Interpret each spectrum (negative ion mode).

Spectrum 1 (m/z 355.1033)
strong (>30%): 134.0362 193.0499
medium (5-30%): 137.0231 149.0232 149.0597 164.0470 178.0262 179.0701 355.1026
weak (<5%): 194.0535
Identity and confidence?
Tentative composition C16H19O9-. This spectrum alone may not be enough to confirm it. CE 27.5.

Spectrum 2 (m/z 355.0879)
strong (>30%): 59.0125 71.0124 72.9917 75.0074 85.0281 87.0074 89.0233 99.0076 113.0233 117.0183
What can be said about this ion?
The ion is C12H19O12-. CE 27.5.

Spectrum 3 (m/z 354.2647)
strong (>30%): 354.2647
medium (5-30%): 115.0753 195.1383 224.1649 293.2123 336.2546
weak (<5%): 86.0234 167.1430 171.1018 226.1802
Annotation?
Neutral losses: H2O to 336.2546. Tentative composition C20H36NO4-. CE 27.5.

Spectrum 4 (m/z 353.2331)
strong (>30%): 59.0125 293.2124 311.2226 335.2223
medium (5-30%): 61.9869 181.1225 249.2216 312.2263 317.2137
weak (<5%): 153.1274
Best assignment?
Neutral losses: C2H2O to 311.2226, C2H4O2 to 293.2124. No formula scored well. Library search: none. CE 27.5.

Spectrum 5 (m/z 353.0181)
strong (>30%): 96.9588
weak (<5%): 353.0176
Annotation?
Likely inorganic or metal-containing ion. Estimated probability 0.80. CE 27.5.

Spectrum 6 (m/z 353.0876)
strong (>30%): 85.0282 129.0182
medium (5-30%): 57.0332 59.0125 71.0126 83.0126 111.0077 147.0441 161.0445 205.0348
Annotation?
C16H17O9-; most likely C16H18O9 as [M-H]-. No structure assigned. CE 27.5.

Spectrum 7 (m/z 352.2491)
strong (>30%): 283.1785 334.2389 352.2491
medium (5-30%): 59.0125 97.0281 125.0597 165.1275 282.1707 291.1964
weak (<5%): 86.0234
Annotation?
Neutral losses: H2O to 334.2389. C20H34NO4-; most likely C20H35NO4 as [M-H]-. No structure assigned. Estimated probability 0.82. CE 27.5.
Structure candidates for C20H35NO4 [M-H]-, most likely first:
- CCCCCC(O)C=CC1CCC(=NO)C1CCCCCCC(=O)O, p=0.24
- CCCCCC(O)C=CC1C(O)CC(O)C1CC=CCCCC(N)=O, p=0.03
- other, p=0.73

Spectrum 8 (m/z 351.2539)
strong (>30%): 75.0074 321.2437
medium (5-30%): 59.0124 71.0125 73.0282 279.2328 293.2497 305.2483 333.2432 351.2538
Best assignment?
Neutral losses: H2O to 333.2432, CH2O to 321.2437. The ion is C21H35O4-. CE 27.5.

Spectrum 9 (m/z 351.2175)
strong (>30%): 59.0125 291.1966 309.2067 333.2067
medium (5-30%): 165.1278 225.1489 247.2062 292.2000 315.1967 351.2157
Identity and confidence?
Neutral losses: C2H2O to 309.2067, C2H4O2 to 291.1966. Fragments: 315.1967 C20H27O3-, 291.1966 C18H27O3-. The ion is C20H31O5-. CE 27.5.

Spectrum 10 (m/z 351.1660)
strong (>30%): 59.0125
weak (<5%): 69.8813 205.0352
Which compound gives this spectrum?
Tentative composition C15H27O9-. CE 27.5.

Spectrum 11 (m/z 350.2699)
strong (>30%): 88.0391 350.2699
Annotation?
Tentative composition C21H36NO3-. CE 27.5.

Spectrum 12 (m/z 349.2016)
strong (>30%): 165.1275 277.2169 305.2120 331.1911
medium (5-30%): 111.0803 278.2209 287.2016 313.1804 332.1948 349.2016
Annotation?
Neutral losses: H2O to 331.1911, CO2 to 305.2120. C20H29O5-; most likely C20H30O5 as [M-H]-. No structure assigned. Estimated probability 0.84. CE 27.5.
Structure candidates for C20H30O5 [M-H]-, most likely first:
- 1,4,7-trihydroxycembra-2E,8-(19),11Z-trien-20,10-olide, C=C1CC2C=C(CCC(O)(C(C)C)C=CC(C)(O)CCC1O)C(=O)O2, p=0.20
- uprolide D, C=C1CCCC(C)C(O)C2OC(=O)C(=C)C2CC(O)C2(C)CCC1O2, p=0.05
- other, p=0.75

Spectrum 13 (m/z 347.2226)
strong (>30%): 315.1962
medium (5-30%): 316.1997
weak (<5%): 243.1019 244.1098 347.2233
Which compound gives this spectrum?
Neutral losses: CH4O to 315.1962. C21H31O4-; most likely C21H32O4 as [M-H]-. No structure assigned. CE 27.5.

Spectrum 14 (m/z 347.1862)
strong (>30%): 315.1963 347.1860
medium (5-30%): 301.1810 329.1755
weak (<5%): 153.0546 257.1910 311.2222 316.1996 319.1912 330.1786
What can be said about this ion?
Neutral losses: H2O to 329.1755, CH2O2 to 301.1810. Assigned ions: 319.1912 C19H27O4-, 301.1810 C19H25O3-, 257.1910 C18H25O-. The ion is C20H27O5-. CE 27.5.

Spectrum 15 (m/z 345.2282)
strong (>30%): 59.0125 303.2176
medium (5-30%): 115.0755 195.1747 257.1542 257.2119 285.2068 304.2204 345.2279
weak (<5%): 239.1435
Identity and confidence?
Neutral losses: C2H2O to 303.2176, C2H4O2 to 285.2068. No formula scored well. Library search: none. CE 27.5.

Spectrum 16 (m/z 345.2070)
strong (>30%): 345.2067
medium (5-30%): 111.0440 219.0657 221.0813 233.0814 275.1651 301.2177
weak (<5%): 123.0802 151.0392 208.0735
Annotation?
Neutral losses: CO2 to 301.2177. The ion is C21H29O4-. CE 27.5.

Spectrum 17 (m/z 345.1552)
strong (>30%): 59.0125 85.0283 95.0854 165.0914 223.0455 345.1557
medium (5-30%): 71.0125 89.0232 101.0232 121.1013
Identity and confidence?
Neutral losses: C6H12O6 to 165.0914. No formula scored well. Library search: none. CE 27.5.

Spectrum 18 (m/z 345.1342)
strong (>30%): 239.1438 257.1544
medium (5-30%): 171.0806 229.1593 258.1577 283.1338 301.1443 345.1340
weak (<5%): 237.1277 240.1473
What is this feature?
Neutral losses: CO2 to 301.1443. Main product ions: 283.1338 C18H19O3-, 257.1544 C17H21O2-, 239.1438 C17H19O-, 229.1593 C16H21O-. Tentatively Gibberellic acid, C=C1CC23CC1(O)CCC2C12C=CC(O)C(C)(C(=O)O1)C2C3C(=O)O or a related isomer (C19H22O6, [M-H]-). Class: Prenol lipids. Estimated probability 0.59. CE 27.5.
Structure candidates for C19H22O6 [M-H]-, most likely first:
- Gibberellin A30, C=C1CC23CC1C(O)CC2C12C=CC(O)C(C)(C(=O)O1)C2C3C(=O)O, p=0.08
- Gibberellic acid, C=C1CC23CC1(O)CCC2C12C=CC(O)C(C)(C(=O)O1)C2C3C(=O)O, p=0.06
- other, p=0.86

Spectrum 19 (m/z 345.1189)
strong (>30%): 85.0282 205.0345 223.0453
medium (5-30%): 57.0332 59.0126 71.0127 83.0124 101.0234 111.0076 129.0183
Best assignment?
C15H21O9-; most likely C15H22O9 as [M-H]-. No structure assigned. CE 27.5.

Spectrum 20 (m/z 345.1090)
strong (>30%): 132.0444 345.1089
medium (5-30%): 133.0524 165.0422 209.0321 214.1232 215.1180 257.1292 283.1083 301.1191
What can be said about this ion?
Neutral losses: CO2 to 301.1191. Fragments with one fitting formula: 165.0422 C6H5N4O2-, 133.0524 C6H5N4-. No formula scored well. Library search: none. CE 27.5.

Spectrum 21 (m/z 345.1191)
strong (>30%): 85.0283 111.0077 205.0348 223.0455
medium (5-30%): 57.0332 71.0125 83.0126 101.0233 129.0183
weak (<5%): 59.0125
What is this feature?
Assigned ions: 223.0455 C7H11O8-, 205.0348 C7H9O7-. C15H21O9-; most likely C15H22O9 as [M-H]-. No structure assigned. CE 27.5.

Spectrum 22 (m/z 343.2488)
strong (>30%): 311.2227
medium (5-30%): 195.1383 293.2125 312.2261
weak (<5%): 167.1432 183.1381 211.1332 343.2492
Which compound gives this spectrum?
Neutral losses: CH4O to 311.2227. Peaks explained: 311.2227 C18H31O4-, 293.2125 C18H29O3-. C19H35O5-; most likely C19H36O5 as [M-H]-. No structure assigned. Estimated probability 0.70. CE 27.5.

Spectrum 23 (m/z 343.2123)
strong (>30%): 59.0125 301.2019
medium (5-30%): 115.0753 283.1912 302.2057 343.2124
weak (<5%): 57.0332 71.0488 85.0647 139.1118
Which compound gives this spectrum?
Neutral losses: C2H2O to 301.2019, C2H4O2 to 283.1912. No formula scored well. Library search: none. CE 27.5.

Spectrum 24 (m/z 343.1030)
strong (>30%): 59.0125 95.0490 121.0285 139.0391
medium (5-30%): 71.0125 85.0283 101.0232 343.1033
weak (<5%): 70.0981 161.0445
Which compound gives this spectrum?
C15H19O9-; most likely C15H20O9 as [M-H]-. No structure assigned. CE 27.5.

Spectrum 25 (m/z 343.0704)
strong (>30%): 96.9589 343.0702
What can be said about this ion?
Likely inorganic or metal-containing ion. Estimated probability 0.65. CE 27.5.

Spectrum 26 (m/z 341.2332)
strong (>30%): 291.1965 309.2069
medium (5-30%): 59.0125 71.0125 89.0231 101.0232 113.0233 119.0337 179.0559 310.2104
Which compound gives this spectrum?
Neutral losses: CH4O to 309.2069. Formula candidates: C19H33O5- (score 0.40, explains 29%). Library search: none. CE 27.5.

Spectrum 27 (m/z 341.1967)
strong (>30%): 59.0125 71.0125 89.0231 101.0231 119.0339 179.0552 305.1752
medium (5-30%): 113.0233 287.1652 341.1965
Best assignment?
Neutral losses: 3 H2O to 287.1652. C18H29O6-; most likely C18H30O6 as [M-H]-. No structure assigned. CE 27.5.

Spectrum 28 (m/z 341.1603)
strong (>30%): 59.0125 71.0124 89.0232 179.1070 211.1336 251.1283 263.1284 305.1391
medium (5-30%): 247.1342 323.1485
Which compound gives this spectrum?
Neutral losses: 2 H2O to 305.1391, C6H10O5 to 179.1070. No formula scored well. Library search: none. CE 27.5.

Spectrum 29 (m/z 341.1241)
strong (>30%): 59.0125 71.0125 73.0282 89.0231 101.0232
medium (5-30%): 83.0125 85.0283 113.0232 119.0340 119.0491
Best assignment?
Tentative composition C16H21O8-. This spectrum alone may not be enough to confirm it. CE 27.5.

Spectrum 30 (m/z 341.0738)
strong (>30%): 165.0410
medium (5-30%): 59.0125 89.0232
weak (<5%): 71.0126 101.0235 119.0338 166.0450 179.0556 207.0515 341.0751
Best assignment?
Tentative composition C12H13N4O8-. Estimated probability 0.65. CE 27.5.

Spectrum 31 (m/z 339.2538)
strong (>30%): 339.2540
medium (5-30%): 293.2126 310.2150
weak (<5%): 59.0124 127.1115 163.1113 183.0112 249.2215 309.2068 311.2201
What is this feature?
Neutral losses: C2H6O to 293.2126. C20H35O4-; most likely C20H36O4 as [M-H]-. No structure assigned. Estimated probability 0.75. CE 27.5.

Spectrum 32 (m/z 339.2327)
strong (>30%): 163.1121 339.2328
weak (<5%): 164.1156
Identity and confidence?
The ion is C23H31O2-. CE 27.5.

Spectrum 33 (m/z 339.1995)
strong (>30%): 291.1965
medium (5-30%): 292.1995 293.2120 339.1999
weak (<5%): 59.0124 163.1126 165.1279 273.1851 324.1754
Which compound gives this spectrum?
Neutral losses: CH4S to 291.1965. Formula candidates: C19H31O3S- (score 0.33, explains 43%). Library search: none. CE 27.5.

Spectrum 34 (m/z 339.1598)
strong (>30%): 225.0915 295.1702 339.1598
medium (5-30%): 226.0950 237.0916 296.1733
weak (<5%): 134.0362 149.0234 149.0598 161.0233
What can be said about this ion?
Neutral losses: CO2 to 295.1702. The ion is C21H23O4-. CE 27.5.

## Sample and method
Species named by the depositors: Passiflora edulis
Acquired on: Q Exactive
Title: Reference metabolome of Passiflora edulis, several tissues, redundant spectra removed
